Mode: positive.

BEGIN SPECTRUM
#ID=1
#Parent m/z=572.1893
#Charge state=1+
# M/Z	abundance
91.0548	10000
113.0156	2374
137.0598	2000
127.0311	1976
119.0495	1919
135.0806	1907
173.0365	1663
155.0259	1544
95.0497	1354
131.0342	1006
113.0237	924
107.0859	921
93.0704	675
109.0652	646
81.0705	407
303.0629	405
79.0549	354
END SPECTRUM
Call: Tentative formulas, best first: C25H35NO12P+ (score 0.22, explains 100%). Low-mass fragments fit 135.0806 C9H11O+, 131.0342 C5H7O4+, 113.0237 C5H5O3+, 109.0652 C7H9O+, 107.0859 C8H11+, 95.0497 C6H7O+, 93.0704 C7H9+, 91.0548 C7H7+. Possible markers: 91.0548 (benzyl or tropylium). Observed at 9.9 min.

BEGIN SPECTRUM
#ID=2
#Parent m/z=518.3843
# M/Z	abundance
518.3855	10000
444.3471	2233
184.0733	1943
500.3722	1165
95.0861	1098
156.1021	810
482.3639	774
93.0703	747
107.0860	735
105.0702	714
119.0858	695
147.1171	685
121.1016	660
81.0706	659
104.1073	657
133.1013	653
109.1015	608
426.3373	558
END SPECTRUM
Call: Neutral losses: 2 H2O to 482.3639. Low-mass fragments fit 156.1021 C8H14NO2+, 147.1171 C11H15+, 121.1016 C9H13+, 119.0858 C9H11+, 109.1015 C8H13+, 107.0860 C8H11+, 105.0702 C8H9+, 104.1073 C5H14NO+, 95.0861 C7H11+, 93.0703 C7H9+, 81.0706 C6H9+. Possible markers: 104.1073 (choline). Observed at 9.9 min.

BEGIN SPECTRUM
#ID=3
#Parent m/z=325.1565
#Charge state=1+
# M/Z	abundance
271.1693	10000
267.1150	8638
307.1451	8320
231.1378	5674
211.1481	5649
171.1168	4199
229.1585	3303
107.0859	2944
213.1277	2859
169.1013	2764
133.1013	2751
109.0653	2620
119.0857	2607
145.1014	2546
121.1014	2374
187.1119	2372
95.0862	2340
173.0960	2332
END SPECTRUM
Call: Low-mass fragments fit 171.1168 C13H15+, 169.1013 C13H13+, 121.1014 C9H13+, 119.0857 C9H11+, 109.0653 C7H9O+, 107.0859 C8H11+, 95.0862 C7H11+. Observed at 9.8 min.

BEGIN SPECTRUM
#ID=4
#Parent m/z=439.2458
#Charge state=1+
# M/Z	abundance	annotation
285.2425	10000	C17H33O3+
155.0105	4636	C3H8O5P+
95.0860	4246	C7H11+
81.0705	3809	C6H9+
109.1014	3472	C8H13+
107.0860	3296	C8H11+
119.0858	2812	C9H11+
121.1014	2742	C9H13+
133.1012	2576
145.1013	2367
93.0705	2292	C7H9+
105.0704	2013	C8H9+
173.0965	1852	C12H13O+
95.0496	1848	C6H7O+
159.1172	1847	C12H15+
135.0804	1721	C9H11O+
149.0955	1698	C10H13O+
147.1171	1675	C11H15+
END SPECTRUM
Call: Tentatively the lipid LPG 14:0 (C20H41O9P, [M+H-H2O]+). Confidence 0.69. Observed at 9.9 min.

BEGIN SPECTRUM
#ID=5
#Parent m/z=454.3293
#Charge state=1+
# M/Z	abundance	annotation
104.1074	10000	C5H14NO+
454.3301	1609	C22H49NO6P+ precursor
184.0735	1166	C5H15NO4P+
86.0970	958	C5H12N+
125.0001	565	C2H6O4P+
END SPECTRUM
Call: Probably LPC O-14:0, C22H48NO6P, as [M+H]+. Confidence 0.74. Observed at 9.8 min.

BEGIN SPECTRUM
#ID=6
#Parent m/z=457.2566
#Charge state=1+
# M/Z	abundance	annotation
285.2424	10000	C17H33O3+
95.0860	1124	C7H11+
155.0104	1071	C3H8O5P+
109.1016	768	C8H13+
81.0705	694	C6H9+
421.2344	641	C20H38O7P+
98.9847	467	H4O4P+
85.1018	432	C6H13+
121.1014	392
93.0705	391
107.0860	391
133.1015	384
145.1012	376
123.1172	360
119.0858	340
109.0652	313
END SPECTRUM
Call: Probably LPG 14:0, C20H41O9P, as [M+H]+. Confidence 0.86. Observed at 9.9 min.

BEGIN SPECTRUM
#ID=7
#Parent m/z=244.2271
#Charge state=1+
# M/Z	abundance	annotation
227.2003	10000	C14H27O2+
244.2267	8869	C14H30NO2+ precursor
148.0753	7314
95.0860	4304	C7H11+
226.2172	2961	C14H28NO+
198.1361	2863
109.1018	2709	C8H13+
85.1019	2423	C6H13+
124.0760	2204
81.0705	1795	C6H9+
226.1310	1492
183.1755	1356	C12H23O+
170.1049	1250
208.1417	1150
107.0861	981	C8H11+
123.1172	968	C9H15+
174.1006	925
93.0703	916	C7H9+
END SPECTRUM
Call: Composition C14H30NO2+; not identified further. A better scan would help confirm this. Confidence 0.95. Observed at 9.8 min.

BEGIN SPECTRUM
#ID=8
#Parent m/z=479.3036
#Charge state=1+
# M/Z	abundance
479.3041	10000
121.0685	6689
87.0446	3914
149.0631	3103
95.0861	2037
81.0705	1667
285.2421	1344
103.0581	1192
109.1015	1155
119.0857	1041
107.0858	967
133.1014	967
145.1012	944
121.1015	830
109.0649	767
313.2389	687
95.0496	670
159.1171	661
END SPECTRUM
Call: Tentative formulas, best first: C24H47O7S+ (score 0.83, explains 100%). Top candidate: [M+H]+ of C24H46O7S. Assuming C24H47O7S+: fragments: 313.2389 C18H33O4+, 285.2421 C17H33O3+, 159.1171 C12H15+, 149.0631 C6H13O2S+, 121.1015 C9H13+, 121.0685 C5H13OS+, 119.0857 C9H11+, 109.1015 C8H13+, 109.0649 C7H9O+, 107.0858 C8H11+, 103.0581 C5H11S+, 95.0861 C7H11+, 95.0496 C6H7O+, 87.0446 C4H7O2+, 81.0705 C6H9+. Observed at 9.9 min.

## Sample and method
Source given for the study: environmental samples
Instrument: Q Exactive
Study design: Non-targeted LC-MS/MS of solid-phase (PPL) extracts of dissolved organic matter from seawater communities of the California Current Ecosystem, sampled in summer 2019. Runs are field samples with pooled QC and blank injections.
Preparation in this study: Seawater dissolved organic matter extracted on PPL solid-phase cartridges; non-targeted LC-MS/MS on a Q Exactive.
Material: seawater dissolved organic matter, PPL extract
Extract: PPL solid-phase extraction
Setting: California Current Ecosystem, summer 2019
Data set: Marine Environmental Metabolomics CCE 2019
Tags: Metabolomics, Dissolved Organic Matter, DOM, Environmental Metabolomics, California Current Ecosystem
